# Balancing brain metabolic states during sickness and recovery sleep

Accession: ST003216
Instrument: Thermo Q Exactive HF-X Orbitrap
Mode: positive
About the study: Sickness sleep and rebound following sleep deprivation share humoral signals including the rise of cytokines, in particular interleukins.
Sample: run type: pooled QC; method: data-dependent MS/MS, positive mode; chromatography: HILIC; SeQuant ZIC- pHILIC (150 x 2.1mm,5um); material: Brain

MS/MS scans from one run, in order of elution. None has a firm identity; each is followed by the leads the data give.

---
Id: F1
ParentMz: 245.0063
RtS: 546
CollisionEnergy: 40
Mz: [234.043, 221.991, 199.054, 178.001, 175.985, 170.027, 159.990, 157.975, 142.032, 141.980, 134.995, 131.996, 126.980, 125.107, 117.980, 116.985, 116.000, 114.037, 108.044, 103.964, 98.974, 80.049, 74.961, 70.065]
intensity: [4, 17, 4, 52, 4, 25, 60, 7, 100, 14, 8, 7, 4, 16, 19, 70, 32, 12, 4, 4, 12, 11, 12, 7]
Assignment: No confident match or formula.

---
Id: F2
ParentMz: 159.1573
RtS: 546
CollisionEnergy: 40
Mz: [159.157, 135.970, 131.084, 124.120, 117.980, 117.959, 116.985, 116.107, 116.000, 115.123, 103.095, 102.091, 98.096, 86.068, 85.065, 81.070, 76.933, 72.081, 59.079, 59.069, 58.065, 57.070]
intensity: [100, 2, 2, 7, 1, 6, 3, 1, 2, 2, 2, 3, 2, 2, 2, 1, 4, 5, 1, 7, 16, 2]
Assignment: Ion formula C9H20NO+; adduct and structure open. The selected precursor is its M+1 isotope peak.

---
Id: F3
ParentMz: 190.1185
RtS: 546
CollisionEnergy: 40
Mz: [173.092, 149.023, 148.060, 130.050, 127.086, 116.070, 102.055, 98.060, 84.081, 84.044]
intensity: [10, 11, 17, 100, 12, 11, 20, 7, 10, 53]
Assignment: Ion C7H16N3O3+, likely [M+H]+ of C7H15N3O3; structure open. Confidence 0.81. The spectrum may be mixed.
Annotated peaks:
m/z 84.044 C4H6NO+ loss of C3H10N2O2
m/z 84.081 C5H10N+ loss of C2H6N2O3
m/z 98.060 C5H8NO+ loss of C2H8N2O2
m/z 102.055 C4H8NO2+ loss of C3H8N2O
m/z 116.070 C5H10NO2+ loss of C2H6N2O
m/z 127.086 C6H11N2O+ loss of CH5NO2
m/z 130.050 C5H8NO3+ loss of C2H8N2
m/z 173.092 C7H13N2O3+ loss of NH3
